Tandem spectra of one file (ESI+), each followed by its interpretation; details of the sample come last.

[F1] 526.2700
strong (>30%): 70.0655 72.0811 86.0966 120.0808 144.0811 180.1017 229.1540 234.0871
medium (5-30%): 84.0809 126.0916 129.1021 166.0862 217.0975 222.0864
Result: Small ions: 144.0811 C10H10N+, 120.0808 C8H10N+, 86.0966 C5H12N+, 84.0809 C5H10N+, 72.0811 C4H10N+, 70.0655 C4H8N+. tR 161 s.

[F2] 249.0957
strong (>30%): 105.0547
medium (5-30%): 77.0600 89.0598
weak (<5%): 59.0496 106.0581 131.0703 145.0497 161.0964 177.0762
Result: Best ion formula, uncertain: C10H17O7+. Estimated probability 0.74. tR 162 s.
Peak formulas, by exact mass: 77.0600 = C3H9O2+ | 89.0598 = C4H9O2+ | 105.0547 = C4H9O3+ | 131.0703 = C6H11O3+

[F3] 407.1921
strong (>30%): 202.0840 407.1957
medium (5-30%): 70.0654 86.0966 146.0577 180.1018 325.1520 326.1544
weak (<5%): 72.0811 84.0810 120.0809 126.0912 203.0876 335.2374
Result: Small ions: 120.0809 C8H10N+, 86.0966 C5H12N+, 84.0810 C5H10N+, 72.0811 C4H10N+, 70.0654 C4H8N+. tR 163 s.

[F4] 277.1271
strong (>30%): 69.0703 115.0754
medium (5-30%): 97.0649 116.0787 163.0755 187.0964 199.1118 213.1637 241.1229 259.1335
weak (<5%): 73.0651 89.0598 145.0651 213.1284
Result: Best ion formula, uncertain: C12H21O7+. Estimated probability 0.68. tR 165 s.
Peak formulas, by exact mass: 69.0703 = C5H9+ | 73.0651 = C4H9O+ | 89.0598 = C4H9O2+ | 97.0649 = C6H9O+ | 115.0754 = C6H11O2+ | 145.0651 = C10H9O+ | 163.0755 = C10H11O2+ | 187.0964 = C9H15O4+ (loss of C3H6O3)

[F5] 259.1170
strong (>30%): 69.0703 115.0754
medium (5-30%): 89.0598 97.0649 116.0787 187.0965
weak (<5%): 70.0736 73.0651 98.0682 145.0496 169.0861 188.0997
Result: Best ion formula, uncertain: C12H19O6+. Estimated probability 0.65. tR 167 s.
Peak formulas, by exact mass: 69.0703 = C5H9+ | 89.0598 = C4H9O2+ | 97.0649 = C6H9O+ | 115.0754 = C6H11O2+ | 187.0965 = C9H15O4+ (loss of C3H4O2)

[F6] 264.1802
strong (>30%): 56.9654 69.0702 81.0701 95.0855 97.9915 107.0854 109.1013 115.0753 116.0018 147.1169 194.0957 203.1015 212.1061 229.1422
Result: Best ion formula, uncertain: C12H26NO5+. Another ion of the same compound would help confirm this. Much of the strong signal is not assigned to this ion. tR 167 s.

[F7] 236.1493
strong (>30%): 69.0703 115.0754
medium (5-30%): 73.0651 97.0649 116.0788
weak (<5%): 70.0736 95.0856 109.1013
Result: Best ion formula, uncertain: C10H22NO5+. Estimated probability 0.85. tR 168 s.
Peak formulas, by exact mass: 69.0703 = C5H9+ | 73.0651 = C4H9O+ | 97.0649 = C6H9O+ | 115.0754 = C6H11O2+

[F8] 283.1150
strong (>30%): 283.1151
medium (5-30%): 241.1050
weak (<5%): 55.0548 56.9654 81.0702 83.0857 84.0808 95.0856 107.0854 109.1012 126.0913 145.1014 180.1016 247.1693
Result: Mass differences fit C2H2O to 241.1050. Small ions: 145.1014 C11H13+, 109.1012 C8H13+, 107.0854 C8H11+, 95.0856 C7H11+, 84.0808 C5H10N+, 83.0857 C6H11+, 81.0702 C6H9+, 55.0548 C4H7+. tR 174 s.

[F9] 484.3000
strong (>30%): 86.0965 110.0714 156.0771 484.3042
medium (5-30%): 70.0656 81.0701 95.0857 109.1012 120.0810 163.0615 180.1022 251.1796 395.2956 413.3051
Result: Small ions: 120.0810 C8H10N+, 109.1012 C8H13+, 95.0857 C7H11+, 86.0965 C5H12N+, 81.0701 C6H9+, 70.0656 C4H8N+. Candidate ion formulas, none certain: C28H42N3O2S+, score 0.09. tR 174 s.

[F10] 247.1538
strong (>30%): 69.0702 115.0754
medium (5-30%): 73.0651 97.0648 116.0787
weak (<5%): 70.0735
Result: C12H23O5+; most likely C12H22O5 as [M+H]+. No structure assigned. Estimated probability 0.87. tR 174 s.
Peak formulas, by exact mass: 69.0702 = C5H9+ | 73.0651 = C4H9O+ | 97.0648 = C6H9O+ | 115.0754 = C6H11O2+

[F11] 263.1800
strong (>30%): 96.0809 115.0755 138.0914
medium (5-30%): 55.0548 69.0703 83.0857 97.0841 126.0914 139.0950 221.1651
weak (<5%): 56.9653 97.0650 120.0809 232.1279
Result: Small ions: 83.0857 C6H11+, 69.0703 C5H9+, 55.0548 C4H7+. tR 176 s.

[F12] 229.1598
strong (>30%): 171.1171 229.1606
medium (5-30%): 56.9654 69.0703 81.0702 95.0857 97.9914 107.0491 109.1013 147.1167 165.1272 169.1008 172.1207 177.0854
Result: Best ion formula, uncertain: C16H21O+. Possibly formed in the source. Estimated probability 0.56. tR 182 s.
Peak formulas, by exact mass: 69.0703 = C5H9+ | 81.0702 = C6H9+ | 95.0857 = C7H11+ | 107.0491 = C7H7O+ | 109.1013 = C8H13+ | 147.1167 = C11H15+ (loss of C5H6O) | 165.1272 = C11H17O+ (loss of C5H4) | 169.1008 = C13H13+ (loss of C3H8O) | 171.1171 = C13H15+ (loss of C3H6O) | 229.1606 = precursor

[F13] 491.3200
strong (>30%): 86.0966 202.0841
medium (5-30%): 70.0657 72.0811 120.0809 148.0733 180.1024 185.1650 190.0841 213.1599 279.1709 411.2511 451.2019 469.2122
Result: Best ion formula, uncertain: C26H43N4O5+. A better scan would help confirm this. Estimated probability 0.56. tR 183 s.
Peak formulas, by exact mass: 70.0657 = C4H8N+ | 72.0811 = C4H10N+ | 86.0966 = C5H12N+ | 120.0809 = C8H10N+ | 180.1024 = C10H14NO2+ | 185.1650 = C10H21N2O+ | 213.1599 = C11H21N2O2+ | 279.1709 = C15H23N2O3+

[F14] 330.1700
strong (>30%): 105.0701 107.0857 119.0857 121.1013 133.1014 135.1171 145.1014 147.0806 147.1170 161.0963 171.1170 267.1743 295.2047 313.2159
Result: Best ion formula, uncertain: C19H24NO4+. Estimated probability 0.79. tR 183 s.
Peak formulas, by exact mass: 105.0701 = C8H9+ | 107.0857 = C8H11+ | 119.0857 = C9H11+ | 121.1013 = C9H13+ | 133.1014 = C10H13+ | 135.1171 = C10H15+ | 145.1014 = C11H13+ | 147.0806 = C10H11O+ | 147.1170 = C11H15+ | 161.0963 = C11H13O+ | 171.1170 = C13H15+

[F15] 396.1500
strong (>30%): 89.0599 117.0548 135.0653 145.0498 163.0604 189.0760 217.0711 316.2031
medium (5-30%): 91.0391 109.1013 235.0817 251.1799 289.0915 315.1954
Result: [M+NH4]+ of C15H22O11; best candidate, uncertain: CC(O)C(=O)OC(C)C(=O)OC(C)C(=O)OC(C)C(=O)OC(C)C(=O)O. Estimated probability 0.59. tR 189 s.
Peak formulas, by exact mass: 89.0599 = C4H9O2+ | 91.0391 = C3H7O3+ | 109.1013 = C8H13+ | 117.0548 = C5H9O3+ | 135.0653 = C5H11O4+ | 145.0498 = C6H9O4+ | 163.0604 = C6H11O5+ | 189.0760 = C8H13O5+ | 217.0711 = C9H13O6+ | 235.0817 = C9H15O7+ | 289.0915 = C12H17O8+
Ranked candidates for C15H22O11 [M+NH4]+: CC(O)C(=O)OC(C)C(=O)OC(C)C(=O)OC(C)C(=O)OC(C)C(=O)O (0.59) | none of these (0.41)

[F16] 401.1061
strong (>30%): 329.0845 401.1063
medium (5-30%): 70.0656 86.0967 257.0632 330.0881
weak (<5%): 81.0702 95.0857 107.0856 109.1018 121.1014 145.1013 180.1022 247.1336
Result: Small ions: 86.0967 C5H12N+, 70.0656 C4H8N+. tR 190 s.

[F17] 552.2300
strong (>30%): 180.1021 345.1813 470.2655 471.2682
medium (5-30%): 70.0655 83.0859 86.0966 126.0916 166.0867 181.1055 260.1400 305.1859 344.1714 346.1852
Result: Small ions: 86.0966 C5H12N+, 83.0859 C6H11+, 70.0655 C4H8N+. tR 191 s.

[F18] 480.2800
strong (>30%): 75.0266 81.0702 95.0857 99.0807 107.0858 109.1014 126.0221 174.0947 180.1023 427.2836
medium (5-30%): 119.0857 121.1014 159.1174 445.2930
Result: Best ion formula, uncertain: C26H42NO5S+. Estimated probability 0.58. tR 192 s.
Peak formulas, by exact mass: 75.0266 = C3H7S+ | 81.0702 = C6H9+ | 95.0857 = C7H11+ | 99.0807 = C6H11O+ | 107.0858 = C8H11+ | 109.1014 = C8H13+ | 119.0857 = C9H11+ | 121.1014 = C9H13+ | 126.0221 = C2H8NO3S+ | 159.1174 = C12H15+ | 174.0947 = C8H16NOS+ | 180.1023 = C10H14NO2+

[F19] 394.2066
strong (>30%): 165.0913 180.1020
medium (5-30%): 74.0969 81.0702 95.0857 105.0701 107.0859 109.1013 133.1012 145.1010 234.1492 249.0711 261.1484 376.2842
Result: Small ions: 145.1010 C11H13+, 133.1012 C10H13+, 109.1013 C8H13+, 107.0859 C8H11+, 105.0701 C8H9+, 95.0857 C7H11+, 81.0702 C6H9+, 74.0969 C4H12N+. Candidate ion formulas, none certain: C17H32NO9+, score 0.50. tR 196 s.

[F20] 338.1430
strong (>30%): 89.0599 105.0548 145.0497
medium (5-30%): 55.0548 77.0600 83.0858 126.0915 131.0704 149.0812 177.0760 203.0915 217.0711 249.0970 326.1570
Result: C13H24NO9+; most likely C13H20O9 as [M+NH4]+. No structure assigned. Estimated probability 0.70. tR 197 s.
Peak formulas, by exact mass: 55.0548 = C4H7+ | 77.0600 = C3H9O2+ | 83.0858 = C6H11+ | 89.0599 = C4H9O2+ | 105.0548 = C4H9O3+ | 131.0704 = C6H11O3+ | 145.0497 = C6H9O4+ | 149.0812 = C6H13O4+ | 177.0760 = C7H13O5+ | 203.0915 = C9H15O5+ | 217.0711 = C9H13O6+ | 249.0970 = C10H17O7+ (loss of C3H7NO2)
Ranked candidates for C13H20O9 [M+NH4]+: COC(C)C(=O)OC(C)C(=O)OC(C)C(=O)OC(C)C(=O)O (0.18) | COC(=O)C(C)OC(=O)C(C)OC(=O)C(C)OC(=O)C(C)O (in silico) (0.13) | none of these (0.69)

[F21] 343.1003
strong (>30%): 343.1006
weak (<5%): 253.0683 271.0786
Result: Best ion formula, uncertain: C13H20NaO9+. Another ion of the same compound would help confirm this. Estimated probability 0.71. tR 200 s.
Peak formulas, by exact mass: 253.0683 = C10H14NaO6+ (loss of C3H6O3) | 271.0786 = C10H16NaO7+ (loss of C3H4O2) | 343.1006 = precursor

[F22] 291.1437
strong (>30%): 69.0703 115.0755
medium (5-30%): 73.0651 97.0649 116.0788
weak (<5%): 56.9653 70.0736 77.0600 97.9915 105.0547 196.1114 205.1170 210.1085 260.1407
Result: Best ion formula, uncertain: C13H23O7+. Estimated probability 0.53. tR 202 s.
Peak formulas, by exact mass: 69.0703 = C5H9+ | 73.0651 = C4H9O+ | 97.0649 = C6H9O+ | 105.0547 = C4H9O3+ | 115.0755 = C6H11O2+

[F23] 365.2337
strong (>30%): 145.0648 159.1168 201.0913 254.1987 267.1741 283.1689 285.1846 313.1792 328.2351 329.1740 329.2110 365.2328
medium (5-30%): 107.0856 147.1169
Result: Best ion formula, uncertain: C21H33O5+. Estimated probability 0.66. tR 204 s.
Peak formulas, by exact mass: 107.0856 = C8H11+ | 145.0648 = C10H9O+ | 147.1169 = C11H15+ | 159.1168 = C12H15+ | 267.1741 = C19H23O+ (loss of C2H10O4) | 283.1689 = C19H23O2+ (loss of C2H10O3) | 285.1846 = C19H25O2+ (loss of C2H8O3) | 313.1792 = C20H25O3+ (loss of CH8O2) | 329.2110 = C21H29O3+ (loss of 2 H2O) | 365.2328 = precursor

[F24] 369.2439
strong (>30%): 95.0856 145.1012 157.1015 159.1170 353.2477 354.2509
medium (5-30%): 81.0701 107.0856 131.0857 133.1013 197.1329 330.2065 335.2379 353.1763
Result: Best ion formula, uncertain: C24H33O3+. Possibly formed in the source. Estimated probability 0.75. tR 204 s.
Peak formulas, by exact mass: 81.0701 = C6H9+ | 95.0856 = C7H11+ | 107.0856 = C8H11+ | 131.0857 = C10H11+ | 133.1013 = C10H13+ | 145.1012 = C11H13+ | 157.1015 = C12H13+ | 159.1170 = C12H15+ | 197.1329 = C15H17+

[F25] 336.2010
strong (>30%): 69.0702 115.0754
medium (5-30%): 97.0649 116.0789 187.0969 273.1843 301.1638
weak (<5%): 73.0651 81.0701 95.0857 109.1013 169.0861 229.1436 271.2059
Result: Best ion formula, uncertain: C15H30NO7+. Estimated probability 0.55. tR 205 s.
Peak formulas, by exact mass: 69.0702 = C5H9+ | 97.0649 = C6H9O+ | 115.0754 = C6H11O2+ | 187.0969 = C9H15O4+ | 301.1638 = C15H25O6+ (loss of H2O + NH3)

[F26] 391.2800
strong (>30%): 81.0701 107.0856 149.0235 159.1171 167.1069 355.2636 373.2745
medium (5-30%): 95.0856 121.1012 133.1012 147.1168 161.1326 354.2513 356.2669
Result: Small ions: 161.1326 C12H17+, 159.1171 C12H15+, 147.1168 C11H15+, 133.1012 C10H13+, 121.1012 C9H13+, 107.0856 C8H11+, 95.0856 C7H11+, 81.0701 C6H9+. tR 207 s.

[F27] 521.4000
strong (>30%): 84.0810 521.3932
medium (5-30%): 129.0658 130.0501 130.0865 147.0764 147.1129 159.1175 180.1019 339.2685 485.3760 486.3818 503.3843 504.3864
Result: Small ions: 159.1175 C12H15+, 147.1129 C6H15N2O2+, 147.0764 C5H11N2O3+, 130.0501 C5H8NO3+, 129.0658 C5H9N2O2+, 84.0810 C5H10N+. tR 209 s.

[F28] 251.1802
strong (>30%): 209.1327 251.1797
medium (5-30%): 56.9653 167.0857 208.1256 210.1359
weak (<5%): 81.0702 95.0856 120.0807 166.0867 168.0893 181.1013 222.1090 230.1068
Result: The ion is C19H23+. A better scan would help confirm this. Estimated probability 0.95. tR 211 s.
Peak formulas, by exact mass: 81.0702 = C6H9+ | 167.0857 = C13H11+ (loss of C6H12) | 181.1013 = C14H13+ (loss of C5H10) | 209.1327 = C16H17+ (loss of C3H6) | 251.1797 = precursor

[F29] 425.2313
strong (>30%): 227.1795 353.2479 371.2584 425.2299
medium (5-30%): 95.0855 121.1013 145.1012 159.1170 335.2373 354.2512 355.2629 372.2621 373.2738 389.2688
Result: Tentatively Dehydrocholic acid, CC(CCC(=O)O)C1CCC2C3C(=O)CC4CC(=O)CCC4(C)C3CC(=O)C12C or a related isomer (C24H34O5, [M+Na]+). Estimated probability 0.59. tR 213 s.
Peak formulas, by exact mass: 95.0855 = C7H11+ | 121.1013 = C9H13+ | 145.1012 = C11H13+ | 159.1170 = C12H15+ | 227.1795 = C17H23+ | 425.2299 = precursor
Ranked candidates for C24H34O5 [M+Na]+: Dehydrocholic acid, CC(CCC(=O)O)C1CCC2C3C(=O)CC4CC(=O)CCC4(C)C3CC(=O)C12C (0.11) | Telocinobufagin, CC12CCC(O)CC1(O)CCC1C2CCC2(C)C(c3ccc(=O)oc3)CCC12O (0.08) | Gamabufotalin, CC12CCC(O)CC1CCC1C2C(O)CC2(C)C(c3ccc(=O)oc3)CCC12O (0.08) | 12alpha-hydroxybufalin, CC12CCC(O)CC1CCC1C2CC(O)C2(C)C(c3ccc(=O)oc3)CCC12O (0.06) | Bufogenin B, CC12CCC(O)CC1CCC1C2CCC2(C)C(c3ccc(=O)oc3)C(O)CC12O (0.05) | none of these (0.62)

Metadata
Organism: Rattus norvegicus
Instrument: Q Exactive
Material: feces
Title: ONR RatStudy
Tags: Sleep Deprivation
